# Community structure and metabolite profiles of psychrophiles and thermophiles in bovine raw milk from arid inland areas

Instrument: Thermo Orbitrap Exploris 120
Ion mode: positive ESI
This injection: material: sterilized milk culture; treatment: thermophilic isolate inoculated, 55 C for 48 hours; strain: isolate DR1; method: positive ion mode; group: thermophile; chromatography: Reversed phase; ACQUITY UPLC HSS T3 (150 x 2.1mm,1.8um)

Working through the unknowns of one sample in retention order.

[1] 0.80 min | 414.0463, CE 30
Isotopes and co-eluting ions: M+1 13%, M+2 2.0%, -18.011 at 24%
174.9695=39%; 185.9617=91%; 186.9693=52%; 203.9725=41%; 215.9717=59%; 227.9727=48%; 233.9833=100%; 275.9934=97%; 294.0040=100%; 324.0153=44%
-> Reads as inorganic or metal-containing ion. Estimated probability 0.80.

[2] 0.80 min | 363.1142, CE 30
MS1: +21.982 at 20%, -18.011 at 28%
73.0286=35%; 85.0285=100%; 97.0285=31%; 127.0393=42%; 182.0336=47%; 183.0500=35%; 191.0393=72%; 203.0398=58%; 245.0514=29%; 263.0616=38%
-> Reads as multiply charged ion. Another ion of the same compound would help confirm this. Estimated probability 0.90.

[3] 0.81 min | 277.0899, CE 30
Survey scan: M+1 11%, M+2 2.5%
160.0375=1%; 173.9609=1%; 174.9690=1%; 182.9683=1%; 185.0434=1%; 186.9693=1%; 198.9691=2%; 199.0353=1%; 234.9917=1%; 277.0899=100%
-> Best ion formula, uncertain: C9H18NaO8+. May be an in-source fragment.
